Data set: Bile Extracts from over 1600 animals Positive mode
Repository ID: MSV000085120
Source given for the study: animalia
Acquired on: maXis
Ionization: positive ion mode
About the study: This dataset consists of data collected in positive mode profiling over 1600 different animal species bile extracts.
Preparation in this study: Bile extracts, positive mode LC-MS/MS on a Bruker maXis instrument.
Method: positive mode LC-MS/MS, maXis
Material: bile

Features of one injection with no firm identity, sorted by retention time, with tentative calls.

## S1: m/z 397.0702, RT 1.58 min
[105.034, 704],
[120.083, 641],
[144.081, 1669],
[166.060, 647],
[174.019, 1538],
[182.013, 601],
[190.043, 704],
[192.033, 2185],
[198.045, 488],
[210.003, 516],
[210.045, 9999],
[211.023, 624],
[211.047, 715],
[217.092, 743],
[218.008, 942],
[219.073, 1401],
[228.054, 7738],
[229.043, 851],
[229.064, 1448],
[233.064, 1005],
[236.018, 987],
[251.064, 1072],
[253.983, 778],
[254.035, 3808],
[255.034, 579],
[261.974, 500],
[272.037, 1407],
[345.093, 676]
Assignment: Low-mass fragments fit 144.081 C10H10N+. Ranked ion formulas (unconfirmed): C16H17N2O8S+ 0.17.

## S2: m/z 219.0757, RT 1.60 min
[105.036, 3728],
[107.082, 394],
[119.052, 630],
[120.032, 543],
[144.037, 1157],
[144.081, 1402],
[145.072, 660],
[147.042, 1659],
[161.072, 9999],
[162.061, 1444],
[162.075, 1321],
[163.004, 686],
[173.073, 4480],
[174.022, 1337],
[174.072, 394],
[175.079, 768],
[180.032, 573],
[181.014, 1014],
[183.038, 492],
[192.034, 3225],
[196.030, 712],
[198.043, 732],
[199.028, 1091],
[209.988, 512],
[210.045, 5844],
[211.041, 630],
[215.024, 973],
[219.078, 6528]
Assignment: Ion formula probably C11H11N2O3+.

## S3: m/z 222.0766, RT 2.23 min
[119.049, 7817] C8H7O+,
[120.050, 1163],
[125.063, 214],
[147.044, 9999] C9H7O2+ loss of C2H5NO2,
[148.046, 1556],
[148.078, 277],
[149.030, 263],
[149.055, 443],
[190.058, 226]
Assignment: Ion formula probably C11H12NO4+. This scan alone may not settle the call.
